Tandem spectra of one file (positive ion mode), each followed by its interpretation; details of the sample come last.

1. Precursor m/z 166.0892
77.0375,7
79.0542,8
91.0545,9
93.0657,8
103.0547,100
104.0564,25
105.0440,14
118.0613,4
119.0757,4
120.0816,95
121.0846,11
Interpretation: Tentatively Phenylalanine, NC(Cc1ccccc1)C(=O)O or a related isomer (C9H11NO2, [M+H]+). It comes off at 0.6 min.
Annotated peaks: 77.0375: C6H5+ loss of C3H7NO2 | 79.0542: C6H7+ loss of C3H5NO2 | 91.0545: C7H7+ loss of C2H5NO2 | 103.0547: C8H7+ loss of CH5NO2 | 120.0816: C8H10N+ loss of CH2O2
Ranked candidates for C9H11NO2 [M+H]+: Phenylalanine, NC(Cc1ccccc1)C(=O)O, p=0.35 | none of these, p=0.65

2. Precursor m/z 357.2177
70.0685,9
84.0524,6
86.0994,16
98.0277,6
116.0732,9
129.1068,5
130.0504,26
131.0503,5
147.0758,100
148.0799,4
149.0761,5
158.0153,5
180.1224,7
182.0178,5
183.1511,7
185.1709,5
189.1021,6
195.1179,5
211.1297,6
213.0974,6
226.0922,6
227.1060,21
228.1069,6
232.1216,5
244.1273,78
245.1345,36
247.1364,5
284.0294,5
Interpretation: Tentatively Ile-Pro-Gln, CCC(C)C(N)C(=O)N1CCCC1C(=O)NC(CCC(N)=O)C(=O)O or a related isomer (C16H28N4O5, [M+H]+). It comes off at 1.8 min.
Annotated peaks: 130.0504: C5H8NO3+ | 131.0503: C9H7O+ | 147.0758: C5H11N2O3+ | 180.1224: C7H18NO4+ | 182.0178: C6H4N3O4+ | 183.1511: C10H19N2O+ | 189.1021: C11H13N2O+ | 211.1297: C7H19N2O5+ | 213.0974: C8H13N4O3+ | 244.1273: C10H18N3O4+
Ranked candidates for C16H28N4O5 [M+H]+: Ile-Pro-Gln, CCC(C)C(N)C(=O)N1CCCC1C(=O)NC(CCC(N)=O)C(=O)O, p=0.38 | Leu-Pro-Gln, CC(C)CC(N)C(=O)N1CCCC1C(=O)NC(CCC(N)=O)C(=O)O, p=0.20 | none of these, p=0.42

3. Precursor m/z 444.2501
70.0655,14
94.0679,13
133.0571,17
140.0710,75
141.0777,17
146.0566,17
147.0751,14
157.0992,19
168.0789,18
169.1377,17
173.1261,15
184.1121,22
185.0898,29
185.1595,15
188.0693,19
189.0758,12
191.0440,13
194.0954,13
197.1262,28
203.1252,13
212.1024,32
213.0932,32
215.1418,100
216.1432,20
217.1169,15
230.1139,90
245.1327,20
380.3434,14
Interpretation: Likely formula C19H33N5O7 ([M+H]+, ion C19H34N5O7+). A better scan would help confirm this. It comes off at 1.8 min.
Annotated peaks: 70.0655: C4H8N+ | 140.0710: C7H10NO2+ | 141.0777: C5H9N4O+ | 146.0566: C4H8N3O3+ | 184.1121: C13H14N+ | 191.0440: C9H7N2O3+ | 194.0954: C14H12N+ | 212.1024: C9H14N3O3+ | 213.0932: C14H13O2+ | 215.1418: C15H19O+ | 217.1169: C9H17N2O4+ | 230.1139: C9H16N3O4+

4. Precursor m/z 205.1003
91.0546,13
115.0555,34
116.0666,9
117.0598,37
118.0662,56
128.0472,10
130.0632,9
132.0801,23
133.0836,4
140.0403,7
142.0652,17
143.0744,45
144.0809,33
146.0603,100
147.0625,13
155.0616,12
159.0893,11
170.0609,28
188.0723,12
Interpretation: [M+H]+ of C11H12N2O2, probably Tryptophan, NC(Cc1c[nH]c2ccccc12)C(=O)O. Likely class: Indoles and derivatives. It comes off at 1.8 min.
Annotated peaks: 91.0546: C7H7+ | 115.0555: C9H7+ loss of C2H6N2O2 | 118.0662: C8H8N+ loss of C3H5NO2 | 130.0632: C9H8N+ indolylmethyl (quinolinium) | 132.0801: C9H10N+ loss of C2H3NO2 | 142.0652: C10H8N+ loss of CH5NO2 | 144.0809: C10H10N+ loss of CH3NO2 | 146.0603: C9H8NO+ loss of C2H5NO | 155.0616: C10H7N2+ loss of CH6O2 | 170.0609: C11H8NO+ loss of H2O + NH3 | 188.0723: C11H10NO2+ loss of NH3
Ranked candidates for C11H12N2O2 [M+H]+: Tryptophan, NC(Cc1c[nH]c2ccccc12)C(=O)O, p=0.71 | none of these, p=0.29

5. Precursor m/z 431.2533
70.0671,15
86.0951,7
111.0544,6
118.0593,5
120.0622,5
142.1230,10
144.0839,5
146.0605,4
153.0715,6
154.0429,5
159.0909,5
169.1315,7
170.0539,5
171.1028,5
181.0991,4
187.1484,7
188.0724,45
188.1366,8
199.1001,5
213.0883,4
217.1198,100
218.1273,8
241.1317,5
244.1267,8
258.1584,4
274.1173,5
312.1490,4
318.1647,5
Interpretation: Likely formula C19H34N4O7 ([M+H]+, ion C19H35N4O7+). A better scan would help confirm this. It comes off at 1.8 min.
Annotated peaks: 86.0951: C5H12N+ | 111.0544: C5H7N2O+ | 118.0593: C3H8N3O2+ | 142.1230: C8H16NO+ | 146.0605: C9H8NO+ | 153.0715: C12H9+ | 159.0909: C10H11N2+ | 169.1315: C9H17N2O+ | 171.1028: C9H15O3+ | 187.1484: C14H19+ | 188.0724: C11H10NO2+ | 213.0883: C9H13N2O4+ | 218.1273: C12H16N3O+ | 241.1317: C10H17N4O3+ | 244.1267: C10H18N3O4+ | 318.1647: C13H24N3O6+

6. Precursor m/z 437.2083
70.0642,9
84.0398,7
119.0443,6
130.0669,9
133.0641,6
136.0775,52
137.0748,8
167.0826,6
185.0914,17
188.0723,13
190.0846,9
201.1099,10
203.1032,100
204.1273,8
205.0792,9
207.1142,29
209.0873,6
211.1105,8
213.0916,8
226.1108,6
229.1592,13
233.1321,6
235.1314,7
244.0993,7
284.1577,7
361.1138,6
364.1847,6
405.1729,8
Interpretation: Likely formula C20H28N4O7 ([M+H]+, ion C20H29N4O7+). A better scan would help confirm this. It comes off at 1.9 min.
Annotated peaks: 70.0642: C4H8N+ | 119.0443: C3H7N2O3+ | 130.0669: C9H8N+ | 133.0641: C9H9O+ | 136.0775: C8H10NO+ | 167.0826: C8H11N2O2+ | 185.0914: C8H13N2O3+ | 188.0723: C11H10NO2+ | 203.1032: C8H15N2O4+ | 207.1142: C11H15N2O2+ | 209.0873: C5H13N4O5+ | 211.1105: C15H15O+ | 213.0916: C14H13O2+ | 229.1592: C16H21O+ | 233.1321: C18H17+ | 364.1847: C18H26N3O5+ loss of C2H3NO2 | 405.1729: C19H25N4O6+ loss of CH4O
Ranked candidates for C20H28N4O7 [M+H]+: CC(NC(=O)C(N)Cc1ccc(O)cc1)C(=O)N1CCCC1C(=O)NC(CO)C(=O)O (in silico), p=0.07 | CC(N)C(=O)NC(Cc1ccc(O)cc1)C(=O)N1CCCC1C(=O)NC(CO)C(=O)O (in silico), p=0.05 | none of these, p=0.88

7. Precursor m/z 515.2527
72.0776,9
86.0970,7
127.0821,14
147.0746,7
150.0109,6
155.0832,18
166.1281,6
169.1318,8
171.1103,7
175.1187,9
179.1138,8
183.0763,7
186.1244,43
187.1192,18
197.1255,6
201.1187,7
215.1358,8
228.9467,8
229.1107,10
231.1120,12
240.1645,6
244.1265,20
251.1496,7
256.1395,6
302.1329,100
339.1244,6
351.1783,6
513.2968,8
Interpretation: Tentative composition C21H35N6O9+. A better scan would help confirm this. It comes off at 1.9 min.
Annotated peaks: 86.0970: C5H12N+ | 155.0832: C7H11N2O2+ | 175.1187: C6H15N4O2+ | 179.1138: C5H15N4O3+ | 183.0763: C8H11N2O3+ | 186.1244: C8H16N3O2+ | 187.1192: C7H15N4O2+ | 197.1255: C5H17N4O4+ | 229.1107: C12H13N4O+ | 231.1120: C13H15N2O2+ | 240.1645: C7H22N5O4+
Ranked candidates for C21H34N6O9 [M+H]+: CC(C)C(NC(=O)C(N)CC(N)=O)C(=O)N1CCCC1C(=O)NCC(=O)NC(CCC(=O)O)C(=O)O (in silico), p=0.11 | none of these, p=0.89

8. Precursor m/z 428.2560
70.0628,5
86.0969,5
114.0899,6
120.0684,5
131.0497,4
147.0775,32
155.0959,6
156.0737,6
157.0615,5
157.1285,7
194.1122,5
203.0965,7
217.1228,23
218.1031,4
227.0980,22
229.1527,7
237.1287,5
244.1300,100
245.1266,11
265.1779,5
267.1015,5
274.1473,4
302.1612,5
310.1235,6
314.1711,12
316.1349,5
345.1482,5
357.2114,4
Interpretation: Likely formula C19H33N5O6 ([M+H]+, ion C19H34N5O6+). A better scan would help confirm this. It comes off at 2.0 min.
Annotated peaks: 86.0969: C5H12N+ | 131.0497: C9H7O+ | 147.0775: C5H11N2O3+ | 157.0615: C6H9N2O3+ | 194.1122: C6H16N3O4+ | 217.1228: C14H17O2+ | 227.0980: C5H15N4O6+ | 229.1527: C11H21N2O3+ | 244.1300: C10H18N3O4+ | 245.1266: C9H17N4O4+ | 302.1612: C14H24NO6+ | 314.1711: C14H24N3O5+ | 357.2114: C16H29N4O5+ loss of C3H5NO
Ranked candidates for C19H33N5O6 [M+H]+: CCC(C)C(NC(=O)C(C)N)C(=O)N1CCCC1C(=O)NC(CCC(N)=O)C(=O)O (in silico), p=0.09 | CC(C)CC(NC(=O)C(C)N)C(=O)N1CCCC1C(=O)NC(CCC(N)=O)C(=O)O (in silico), p=0.06 | none of these, p=0.85

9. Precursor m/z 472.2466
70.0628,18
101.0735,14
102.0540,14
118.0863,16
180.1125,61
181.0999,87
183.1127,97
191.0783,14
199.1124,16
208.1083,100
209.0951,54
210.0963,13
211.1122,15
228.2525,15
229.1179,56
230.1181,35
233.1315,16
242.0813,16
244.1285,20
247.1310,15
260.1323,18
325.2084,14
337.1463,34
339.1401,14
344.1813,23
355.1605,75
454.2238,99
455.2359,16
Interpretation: Tentative composition C20H34N5O8+. A better scan would help confirm this. It comes off at 2.0 min.
Annotated peaks: 102.0540: C4H8NO2+ | 118.0863: C5H12NO2+ | 180.1125: C9H14N3O+ | 181.0999: C14H13+ | 183.1127: C9H15N2O2+ | 191.0783: C5H11N4O4+ | 199.1124: C14H15O+ | 208.1083: C10H14N3O2+ | 209.0951: C15H13O+ | 211.1122: C15H15O+ | 229.1179: C10H17N2O4+ | 230.1181: C14H16NO2+ | 242.0813: C14H12NO3+ | 244.1285: C10H18N3O4+ | 260.1323: C9H18N5O4+ | 339.1401: C17H23O7+ | 355.1605: C15H23N4O6+

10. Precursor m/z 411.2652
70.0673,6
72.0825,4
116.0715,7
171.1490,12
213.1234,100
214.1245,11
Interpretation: [M+H]+ of C20H34N4O5; probably CC(C)C(N)C(=O)NC(C(=O)N1CCCC1C(=O)N1CCCC1C(=O)O)C(C)C or a near isomer. Likely class: Polypeptides. It comes off at 2.0 min.
Annotated peaks: 72.0825: C4H10N+ | 116.0715: C5H10NO2+ | 171.1490: C9H19N2O+ | 213.1234: C10H17N2O3+
Ranked candidates for C20H34N4O5 [M+H]+: CC(C)C(N)C(=O)NC(C(=O)N1CCCC1C(=O)N1CCCC1C(=O)O)C(C)C, p=0.77 | none of these, p=0.23

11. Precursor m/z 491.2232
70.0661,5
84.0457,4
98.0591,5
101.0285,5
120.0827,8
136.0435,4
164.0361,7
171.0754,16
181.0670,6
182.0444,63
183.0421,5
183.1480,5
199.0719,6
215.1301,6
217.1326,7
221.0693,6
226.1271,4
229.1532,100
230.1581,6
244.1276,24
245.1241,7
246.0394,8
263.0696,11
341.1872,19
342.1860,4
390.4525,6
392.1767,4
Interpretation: Tentative composition C20H35N4O8S+. It comes off at 2.0 min.
Annotated peaks: 70.0661: C4H8N+ | 84.0457: C4H6NO+ | 98.0591: C5H8NO+ | 120.0827: C5H14NS+ | 136.0435: C4H10NO2S+ | 171.0754: C7H11N2O3+ | 181.0670: C10H13OS+ | 182.0444: C8H8NO4+ | 183.1480: C10H19N2O+ | 199.0719: C8H11N2O4+ | 217.1326: C13H17N2O+ | 229.1532: C11H21N2O3+ | 244.1276: C10H18N3O4+ | 245.1241: C9H17N4O4+ | 392.1767: C17H30NO7S+ loss of C3H5N3O

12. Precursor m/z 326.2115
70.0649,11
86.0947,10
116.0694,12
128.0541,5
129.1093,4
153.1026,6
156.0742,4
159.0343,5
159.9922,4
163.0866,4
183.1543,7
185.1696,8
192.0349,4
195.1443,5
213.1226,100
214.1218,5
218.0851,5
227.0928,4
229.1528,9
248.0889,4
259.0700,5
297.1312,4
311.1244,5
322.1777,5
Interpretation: Likely formula C16H27N3O4 ([M+H]+, ion C16H28N3O4+). A better scan would help confirm this. It comes off at 2.1 min.
Annotated peaks: 70.0649: C4H8N+ | 86.0947: C5H12N+ | 116.0694: C5H10NO2+ | 153.1026: C8H13N2O+ | 163.0866: C9H11N2O+ | 213.1226: C10H17N2O3+ | 214.1218: C14H16NO+ | 229.1528: C11H21N2O3+ loss of C5H7NO
Ranked candidates for C16H27N3O4 [M+H]+: Ile-Pro-Pro, CCC(C)C(N)C(=O)N1CCCC1C(=O)N1CCCC1C(=O)O, p=0.25 | Leu-Pro-Pro, CC(C)CC(N)C(=O)N1CCCC1C(=O)N1CCCC1C(=O)O, p=0.24 | none of these, p=0.51

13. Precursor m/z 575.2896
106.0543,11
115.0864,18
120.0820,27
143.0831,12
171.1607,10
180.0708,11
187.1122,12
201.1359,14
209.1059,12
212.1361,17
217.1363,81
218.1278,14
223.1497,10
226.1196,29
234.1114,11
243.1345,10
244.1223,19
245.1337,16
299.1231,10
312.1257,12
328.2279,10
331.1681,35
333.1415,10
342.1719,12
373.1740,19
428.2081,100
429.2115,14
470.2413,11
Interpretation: Tentatively NC(=O)CCC(NC(=O)C1CCCN1C(=O)C1CCCN1C(=O)C(N)Cc1ccccc1)C(=O)NC(CO)C(=O)O or a related isomer (C27H38N6O8, [M+H]+). A better scan would help confirm this. It comes off at 2.1 min.
Annotated peaks: 115.0864: C5H11N2O+ | 120.0820: C8H10N+ | 143.0831: C6H11N2O2+ | 171.1607: C8H19N4+ | 187.1122: C13H15O+ | 209.1059: C14H13N2+ | 212.1361: C5H18N5O4+ | 218.1278: C12H16N3O+ | 226.1196: C10H16N3O3+ | 234.1114: C13H16NO3+ | 244.1223: C5H18N5O6+ | 328.2279: C21H30NO2+ | 342.1719: C20H24NO4+ | 470.2413: C24H32N5O5+
Ranked candidates for C27H38N6O8 [M+H]+: NC(=O)CCC(NC(=O)C1CCCN1C(=O)C1CCCN1C(=O)C(N)Cc1ccccc1)C(=O)NC(CO)C(=O)O, p=0.65 | none of these, p=0.35

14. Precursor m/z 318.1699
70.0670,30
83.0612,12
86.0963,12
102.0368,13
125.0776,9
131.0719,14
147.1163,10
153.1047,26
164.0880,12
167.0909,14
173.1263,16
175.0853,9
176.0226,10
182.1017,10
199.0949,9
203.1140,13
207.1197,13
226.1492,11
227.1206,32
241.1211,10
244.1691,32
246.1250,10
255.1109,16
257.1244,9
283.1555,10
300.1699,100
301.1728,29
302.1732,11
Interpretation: Tentative composition C18H24NO4+. A better scan would help confirm this. Much of the strong signal is not assigned to this ion. It comes off at 2.1 min.

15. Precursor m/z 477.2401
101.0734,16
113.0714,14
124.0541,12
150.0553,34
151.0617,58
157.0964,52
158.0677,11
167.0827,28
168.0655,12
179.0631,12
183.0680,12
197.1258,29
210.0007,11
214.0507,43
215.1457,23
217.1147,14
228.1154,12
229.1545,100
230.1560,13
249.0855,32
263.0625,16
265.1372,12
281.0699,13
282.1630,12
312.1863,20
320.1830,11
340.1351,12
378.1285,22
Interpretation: Likely formula C20H36N4O7S ([M+H]+, ion C20H37N4O7S+). A better scan would help confirm this. It comes off at 2.1 min.
Annotated peaks: 113.0714: C5H9N2O+ | 150.0553: C8H8NO2+ | 157.0964: C7H13N2O2+ | 167.0827: C8H11N2O2+ | 168.0655: C8H10NO3+ | 179.0631: C9H11N2S+ | 197.1258: C5H17N4O4+ | 215.1457: C12H23OS+ | 229.1545: C11H21N2O3+ | 281.0699: C10H17O7S+ | 378.1285: C14H24N3O7S+ loss of C6H13N

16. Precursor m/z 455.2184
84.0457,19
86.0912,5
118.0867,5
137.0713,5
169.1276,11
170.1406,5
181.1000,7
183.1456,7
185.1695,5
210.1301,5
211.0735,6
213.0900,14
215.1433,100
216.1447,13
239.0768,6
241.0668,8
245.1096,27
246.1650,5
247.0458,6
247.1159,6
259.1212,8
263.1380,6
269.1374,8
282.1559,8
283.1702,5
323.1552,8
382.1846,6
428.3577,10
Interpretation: Likely formula C20H30N4O8 ([M+H]+, ion C20H31N4O8+). A better scan would help confirm this. It comes off at 2.1 min.
Annotated peaks: 84.0457: C4H6NO+ | 118.0867: C5H12NO2+ | 137.0713: C7H9N2O+ | 181.1000: C14H13+ | 210.1301: C15H16N+ | 213.0900: C14H13O2+ | 215.1433: C15H19O+ | 282.1559: C11H24NO7+ | 323.1552: C11H23N4O7+ | 382.1846: C19H28NO7+ loss of CH3N3O
Ranked candidates for C20H30N4O8 [M+H]+: CC(C)C(NC(=O)C1CCCN1C(=O)C(CCC(=O)O)NC(=O)C1CCC(=O)N1)C(=O)O (in silico), p=0.13 | none of these, p=0.87

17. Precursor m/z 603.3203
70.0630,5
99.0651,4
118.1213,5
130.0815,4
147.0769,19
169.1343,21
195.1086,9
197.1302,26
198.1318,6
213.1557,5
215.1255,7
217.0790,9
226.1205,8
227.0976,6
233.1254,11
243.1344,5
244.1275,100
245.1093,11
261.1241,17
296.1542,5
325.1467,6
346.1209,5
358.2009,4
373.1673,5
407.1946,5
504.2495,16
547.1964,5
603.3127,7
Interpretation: Tentative composition C29H43N6O8+. A better scan would help confirm this. It comes off at 2.1 min.
Annotated peaks: 147.0769: C5H11N2O3+ | 169.1343: C9H17N2O+ | 195.1086: C5H15N4O4+ | 227.0976: C5H15N4O6+ | 233.1254: C8H17N4O4+ | 261.1241: C14H17N2O3+ | 296.1542: C9H22N5O6+ | 346.1209: C13H20N3O8+ | 504.2495: C24H34N5O7+ loss of C5H9NO | 603.3127: C29H43N6O8+ (precursor)
Ranked candidates for C29H42N6O8 [M+H]+: CC(C)C(N)C(=O)N1CCCC1C(=O)NC(Cc1ccc(O)cc1)C(=O)N1CCCC1C(=O)NC(CCC(N)=O)C(=O)O, p=0.24 | CC(C)C(NC(=O)C1CCCN1)C(=O)NC(Cc1ccc(O)cc1)C(=O)NC(CCC(N)=O)C(=O)N1CCCC1C(=O)O (in silico), p=0.04 | none of these, p=0.72

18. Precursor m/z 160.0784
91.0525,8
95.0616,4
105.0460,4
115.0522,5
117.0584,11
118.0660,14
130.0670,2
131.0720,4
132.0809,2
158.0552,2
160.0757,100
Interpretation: Likely formula C10H9NO ([M+H]+, ion C10H10NO+). It comes off at 2.1 min.
Annotated peaks: 91.0525: C7H7+ loss of C3H3NO | 118.0660: C8H8N+ loss of C2H2O | 132.0809: C9H10N+ loss of CO | 160.0757: C10H10NO+ (precursor)

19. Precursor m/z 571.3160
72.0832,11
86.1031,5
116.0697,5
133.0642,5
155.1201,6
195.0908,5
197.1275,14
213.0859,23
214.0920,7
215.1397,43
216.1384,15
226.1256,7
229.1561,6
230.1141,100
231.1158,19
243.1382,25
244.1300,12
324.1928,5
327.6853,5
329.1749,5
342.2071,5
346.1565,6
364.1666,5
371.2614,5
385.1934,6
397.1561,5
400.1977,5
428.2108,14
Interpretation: Tentative composition C25H43N6O9+. A better scan would help confirm this. It comes off at 2.2 min.
Annotated peaks: 116.0697: C5H10NO2+ | 133.0642: C9H9O+ | 195.0908: C13H11N2+ | 197.1275: C10H17N2O2+ | 215.1397: C10H19N2O3+ | 216.1384: C14H18NO+ | 230.1141: C9H16N3O4+ | 244.1300: C10H18N3O4+ | 324.1928: C16H26N3O4+ | 342.2071: C21H28NO3+ | 346.1565: C9H24N5O9+ | 397.1561: C18H25N2O8+ | 400.1977: C19H30NO8+
Ranked candidates for C25H42N6O9 [M+H]+: CCC(C)C(NC(=O)C(N)CCC(=O)O)C(=O)NC(C(=O)N1CCCC1C(=O)NC(CC(N)=O)C(=O)O)C(C)C, p=0.12 | none of these, p=0.88

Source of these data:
Sample origin: Pseudomonas aeruginosa
Mass spectrometer: microTOF LC
This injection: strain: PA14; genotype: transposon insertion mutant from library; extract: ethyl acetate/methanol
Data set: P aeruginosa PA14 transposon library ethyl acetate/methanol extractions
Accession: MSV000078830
